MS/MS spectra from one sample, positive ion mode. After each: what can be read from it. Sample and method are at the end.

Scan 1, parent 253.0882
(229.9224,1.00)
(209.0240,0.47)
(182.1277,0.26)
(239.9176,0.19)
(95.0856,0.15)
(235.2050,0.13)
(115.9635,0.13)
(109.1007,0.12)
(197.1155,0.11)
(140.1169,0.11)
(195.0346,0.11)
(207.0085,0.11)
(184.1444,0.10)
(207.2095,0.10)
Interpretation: Small ions: 109.1007 C8H13+, 95.0856 C7H11+. Formula: undetermined. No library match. Elutes at 0.9 min.

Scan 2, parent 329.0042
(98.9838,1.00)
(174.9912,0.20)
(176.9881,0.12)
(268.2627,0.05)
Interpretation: Ranked ion formulas (unconfirmed): C9H12N2NaO6P2+ 0.16. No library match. Elutes at 1.1 min.

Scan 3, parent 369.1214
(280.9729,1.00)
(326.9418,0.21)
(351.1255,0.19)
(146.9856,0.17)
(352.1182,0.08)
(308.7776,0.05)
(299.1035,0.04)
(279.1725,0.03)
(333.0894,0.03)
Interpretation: Likely siloxane background ion. A better scan would help confirm this. Elutes at 1.2 min.

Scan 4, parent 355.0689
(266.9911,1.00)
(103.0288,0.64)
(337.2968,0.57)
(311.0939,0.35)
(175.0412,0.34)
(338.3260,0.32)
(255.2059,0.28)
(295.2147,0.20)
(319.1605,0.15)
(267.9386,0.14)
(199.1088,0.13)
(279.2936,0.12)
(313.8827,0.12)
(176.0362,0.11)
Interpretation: Likely siloxane background ion. A better scan would help confirm this. Elutes at 1.4 min.

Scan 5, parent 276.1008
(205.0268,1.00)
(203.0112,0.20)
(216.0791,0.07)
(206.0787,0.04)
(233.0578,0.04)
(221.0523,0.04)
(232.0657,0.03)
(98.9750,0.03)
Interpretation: Ranked ion formulas (unconfirmed): C18H14NO2+ 0.79. Top candidate: [M+H]+ of C18H13NO2. Under C18H14NO2+: assigned ions: 233.0578 C16H9O2+, 216.0791 C16H10N+. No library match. Elutes at 1.6 min.

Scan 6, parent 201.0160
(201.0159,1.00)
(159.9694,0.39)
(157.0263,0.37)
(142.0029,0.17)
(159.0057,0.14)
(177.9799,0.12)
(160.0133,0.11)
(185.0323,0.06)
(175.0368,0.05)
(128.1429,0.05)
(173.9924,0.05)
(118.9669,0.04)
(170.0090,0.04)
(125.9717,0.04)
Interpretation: Neutral losses: C2H2O to 159.0057, CO2 to 157.0263. Formula: undetermined. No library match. Elutes at 1.6 min.

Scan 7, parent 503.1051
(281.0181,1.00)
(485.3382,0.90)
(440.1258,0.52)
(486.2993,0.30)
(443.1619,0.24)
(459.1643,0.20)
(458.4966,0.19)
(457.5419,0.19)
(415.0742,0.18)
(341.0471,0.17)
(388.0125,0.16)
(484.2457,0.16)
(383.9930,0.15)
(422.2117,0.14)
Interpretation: Formula: undetermined. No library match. Elutes at 2.2 min.

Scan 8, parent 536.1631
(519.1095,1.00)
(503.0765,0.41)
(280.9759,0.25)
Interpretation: Likely siloxane background ion. A better scan would help confirm this. Elutes at 2.3 min.

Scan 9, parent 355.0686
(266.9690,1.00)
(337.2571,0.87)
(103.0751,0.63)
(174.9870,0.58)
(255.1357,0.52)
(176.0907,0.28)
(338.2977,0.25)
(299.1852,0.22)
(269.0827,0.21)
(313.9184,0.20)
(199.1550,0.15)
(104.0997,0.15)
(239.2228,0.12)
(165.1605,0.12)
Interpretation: Likely siloxane background ion. A better scan would help confirm this. Elutes at 2.5 min.

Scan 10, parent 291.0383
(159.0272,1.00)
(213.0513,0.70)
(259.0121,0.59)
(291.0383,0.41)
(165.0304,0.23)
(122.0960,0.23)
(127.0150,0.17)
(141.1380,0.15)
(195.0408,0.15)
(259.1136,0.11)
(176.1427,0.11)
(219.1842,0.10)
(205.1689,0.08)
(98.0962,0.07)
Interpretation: Neutral losses: CH4O to 259.0121. Formula: undetermined. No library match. Elutes at 3.3 min.

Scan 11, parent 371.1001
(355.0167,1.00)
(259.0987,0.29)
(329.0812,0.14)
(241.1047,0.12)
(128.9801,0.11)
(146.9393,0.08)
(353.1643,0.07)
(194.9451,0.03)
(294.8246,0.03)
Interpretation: Likely siloxane background ion. A better scan would help confirm this. Elutes at 4.8 min.

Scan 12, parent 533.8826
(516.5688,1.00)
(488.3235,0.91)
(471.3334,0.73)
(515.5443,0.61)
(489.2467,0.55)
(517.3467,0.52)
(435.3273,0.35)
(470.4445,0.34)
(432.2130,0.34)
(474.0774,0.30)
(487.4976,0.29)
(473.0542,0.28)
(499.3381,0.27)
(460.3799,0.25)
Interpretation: Likely inorganic or metal-containing ion. A better scan would help confirm this. Elutes at 6.1 min.

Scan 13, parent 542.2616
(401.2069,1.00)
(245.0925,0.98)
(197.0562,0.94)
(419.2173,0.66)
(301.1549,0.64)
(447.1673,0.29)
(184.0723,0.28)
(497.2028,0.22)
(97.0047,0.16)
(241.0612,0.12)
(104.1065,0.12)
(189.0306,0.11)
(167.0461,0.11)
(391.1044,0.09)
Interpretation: Small ions: 104.1065 C5H14NO+. Formula: undetermined. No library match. Elutes at 7.1 min.

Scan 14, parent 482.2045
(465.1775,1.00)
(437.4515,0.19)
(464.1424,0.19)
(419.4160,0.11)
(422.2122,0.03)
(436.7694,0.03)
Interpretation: Neutral losses: NH3 to 465.1775. Ranked ion formulas (unconfirmed): C29H28N3O4+ 0.72. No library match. Elutes at 7.3 min.

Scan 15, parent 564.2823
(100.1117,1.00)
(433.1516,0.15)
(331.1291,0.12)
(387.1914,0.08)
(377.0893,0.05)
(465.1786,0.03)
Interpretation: Small ions: 100.1117 C6H14N+. Ranked ion formulas (unconfirmed): C35H38N3O4+ 0.19. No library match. Elutes at 7.3 min.

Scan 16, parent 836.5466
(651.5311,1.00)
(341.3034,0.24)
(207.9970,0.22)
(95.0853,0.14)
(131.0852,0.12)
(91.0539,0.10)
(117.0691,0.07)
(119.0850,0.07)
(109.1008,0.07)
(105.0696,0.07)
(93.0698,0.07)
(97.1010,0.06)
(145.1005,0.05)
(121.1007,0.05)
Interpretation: Small ions: 145.1005 C11H13+, 131.0852 C10H11+, 121.1007 C9H13+, 119.0850 C9H11+, 117.0691 C9H9+, 109.1008 C8H13+, 105.0696 C8H9+, 97.1010 C7H13+, 95.0853 C7H11+, 93.0698 C7H9+, 91.0539 C7H7+. Formula: undetermined. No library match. Elutes at 7.7 min.

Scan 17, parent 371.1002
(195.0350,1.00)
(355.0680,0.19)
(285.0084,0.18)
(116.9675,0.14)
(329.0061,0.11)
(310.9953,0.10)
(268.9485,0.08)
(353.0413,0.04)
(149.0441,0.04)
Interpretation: Likely siloxane background ion. A better scan would help confirm this. Elutes at 8.1 min.

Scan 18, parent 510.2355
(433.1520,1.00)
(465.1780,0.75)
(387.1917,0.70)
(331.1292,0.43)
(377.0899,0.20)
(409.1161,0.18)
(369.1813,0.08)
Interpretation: Neutral losses: C2H7N to 465.1780. Ranked ion formulas (unconfirmed): C31H32N3O4+ 0.39. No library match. Elutes at 8.1 min.

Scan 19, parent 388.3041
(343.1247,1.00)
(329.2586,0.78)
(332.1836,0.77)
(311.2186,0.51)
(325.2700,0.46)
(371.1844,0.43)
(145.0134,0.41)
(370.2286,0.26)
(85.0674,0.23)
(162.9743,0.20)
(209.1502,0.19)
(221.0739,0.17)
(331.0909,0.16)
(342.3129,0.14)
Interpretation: Small ions: 145.0134 C5H5O5+. Formula: undetermined. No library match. Elutes at 8.5 min.

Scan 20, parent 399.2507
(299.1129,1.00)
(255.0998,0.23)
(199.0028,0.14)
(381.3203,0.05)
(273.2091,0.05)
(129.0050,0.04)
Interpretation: The ion is C18H40O7P+. A better scan would help confirm this. Some main peaks are unassigned, so the spectrum may be mixed. Elutes at 11.6 min.

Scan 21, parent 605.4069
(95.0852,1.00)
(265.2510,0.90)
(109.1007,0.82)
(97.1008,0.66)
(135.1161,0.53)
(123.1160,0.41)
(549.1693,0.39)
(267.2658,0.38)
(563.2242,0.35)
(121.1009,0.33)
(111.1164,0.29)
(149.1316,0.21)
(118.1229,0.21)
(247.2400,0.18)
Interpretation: Small ions: 149.1316 C11H17+, 135.1161 C10H15+, 123.1160 C9H15+, 121.1009 C9H13+, 118.1229 C6H16NO+, 111.1164 C8H15+, 109.1007 C8H13+, 97.1008 C7H13+, 95.0852 C7H11+. Formula: undetermined. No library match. Elutes at 12.0 min.

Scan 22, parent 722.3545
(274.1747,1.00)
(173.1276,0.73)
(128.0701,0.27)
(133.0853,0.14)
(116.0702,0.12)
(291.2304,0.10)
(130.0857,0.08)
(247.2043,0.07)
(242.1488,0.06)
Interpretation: Small ions: 130.0857 C6H12NO2+, 128.0701 C6H10NO2+, 116.0702 C5H10NO2+. Ranked ion formulas (unconfirmed): C46H48N3O5+ 0.11. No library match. Elutes at 12.8 min.

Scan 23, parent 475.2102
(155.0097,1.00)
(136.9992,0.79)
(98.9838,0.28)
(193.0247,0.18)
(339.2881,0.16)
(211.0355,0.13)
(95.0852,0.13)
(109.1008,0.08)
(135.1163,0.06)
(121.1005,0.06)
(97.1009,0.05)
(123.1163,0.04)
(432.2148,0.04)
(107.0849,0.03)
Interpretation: Small ions: 135.1163 C10H15+, 121.1005 C9H13+, 109.1008 C8H13+, 97.1009 C7H13+, 95.0852 C7H11+. Formula: undetermined. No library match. Elutes at 13.2 min.

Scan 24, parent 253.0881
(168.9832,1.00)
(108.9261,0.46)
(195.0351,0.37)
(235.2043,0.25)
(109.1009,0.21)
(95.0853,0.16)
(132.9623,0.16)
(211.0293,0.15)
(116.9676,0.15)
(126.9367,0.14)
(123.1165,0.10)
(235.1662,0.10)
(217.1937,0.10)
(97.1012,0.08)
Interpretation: Small ions: 123.1165 C9H15+, 109.1009 C8H13+, 97.1012 C7H13+, 95.0853 C7H11+. Formula: undetermined. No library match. Elutes at 13.3 min.

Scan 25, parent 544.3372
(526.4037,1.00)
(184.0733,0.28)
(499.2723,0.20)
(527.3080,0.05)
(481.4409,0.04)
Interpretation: Ion formula probably C28H51NO7P+. Some main peaks are unassigned, so the spectrum may be mixed. Elutes at 14.6 min.

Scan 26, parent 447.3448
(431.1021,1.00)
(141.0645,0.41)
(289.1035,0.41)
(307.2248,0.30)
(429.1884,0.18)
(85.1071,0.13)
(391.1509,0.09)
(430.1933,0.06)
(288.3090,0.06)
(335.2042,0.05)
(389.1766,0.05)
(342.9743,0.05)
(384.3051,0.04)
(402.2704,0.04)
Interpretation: Ion formula probably C28H47O4+. Some main peaks are unassigned, so the spectrum may be mixed. Elutes at 14.8 min.

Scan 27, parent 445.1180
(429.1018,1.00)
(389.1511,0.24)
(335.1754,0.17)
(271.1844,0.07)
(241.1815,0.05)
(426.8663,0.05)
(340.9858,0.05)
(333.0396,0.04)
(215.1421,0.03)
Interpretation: Likely siloxane background ion. A better scan would help confirm this. Elutes at 15.2 min.

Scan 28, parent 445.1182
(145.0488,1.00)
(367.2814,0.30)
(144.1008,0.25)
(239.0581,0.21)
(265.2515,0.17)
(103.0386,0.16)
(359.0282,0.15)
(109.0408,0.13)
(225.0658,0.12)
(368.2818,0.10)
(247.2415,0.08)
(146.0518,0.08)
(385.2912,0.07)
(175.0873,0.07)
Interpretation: Small ions: 103.0386 C4H7O3+. Formula: undetermined. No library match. Elutes at 16.4 min.

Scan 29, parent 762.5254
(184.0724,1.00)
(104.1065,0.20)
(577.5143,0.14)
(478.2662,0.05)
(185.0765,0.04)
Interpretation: Ion C40H77NO10P+, likely [M+H]+ of C40H76NO10P; structure open. Likely class: Glycerophospholipids. Elutes at 16.5 min.
Fragment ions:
- 104.1065 C5H14NO+
- 184.0724 C5H15NO4P+
- 577.5143 C37H69O4+

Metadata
Organism or sample type: Mus musculus
MS platform: LTQ Orbitrap Velos Pro
Material: lung
Method: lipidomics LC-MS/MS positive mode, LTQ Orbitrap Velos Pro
Time: 2 days
Project: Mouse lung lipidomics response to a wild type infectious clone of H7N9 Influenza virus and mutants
Keywords: omics, lipidomics, H7N9
